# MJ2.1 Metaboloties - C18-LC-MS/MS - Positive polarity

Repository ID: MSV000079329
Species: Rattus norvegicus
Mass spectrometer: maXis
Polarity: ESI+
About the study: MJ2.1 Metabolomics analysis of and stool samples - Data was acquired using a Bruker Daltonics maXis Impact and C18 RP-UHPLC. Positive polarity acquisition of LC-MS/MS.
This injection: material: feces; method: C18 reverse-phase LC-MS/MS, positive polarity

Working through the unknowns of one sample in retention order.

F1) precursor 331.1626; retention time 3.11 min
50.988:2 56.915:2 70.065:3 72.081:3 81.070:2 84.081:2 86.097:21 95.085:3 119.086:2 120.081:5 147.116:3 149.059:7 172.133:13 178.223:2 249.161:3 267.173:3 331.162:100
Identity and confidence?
Small ions: 172.133 C9H18NO2+, 147.116 C11H15+, 120.081 C8H10N+, 95.085 C7H11+, 86.097 C5H12N+, 84.081 C5H10N+, 72.081 C4H10N+, 70.065 C4H8N+. Possible markers: 120.081 (phenylalanine immonium), 86.097 (leucine or isoleucine immonium).

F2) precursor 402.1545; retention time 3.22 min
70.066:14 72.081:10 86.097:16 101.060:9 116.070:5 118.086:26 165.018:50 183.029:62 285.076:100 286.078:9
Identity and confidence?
Ion formula probably C21H24NO7+. Estimated probability 0.66.

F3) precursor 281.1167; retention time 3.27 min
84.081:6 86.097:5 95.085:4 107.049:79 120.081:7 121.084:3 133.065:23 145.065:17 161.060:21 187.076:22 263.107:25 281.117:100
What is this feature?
Precursor loses H2O to 263.107. Ion formula C18H17O3+; adduct and structure open. Estimated probability 1.00.
Ranked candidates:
  Enterolactone, O=C1OCC(Cc2cccc(O)c2)C1Cc1cccc(O)c1 as [M+H-H2O]+, p=0.24
  O=CC(=Cc1ccc(O)cc1)CC=Cc1ccc(O)cc1 as [M+H]+, p=0.09
  not listed, p=0.67
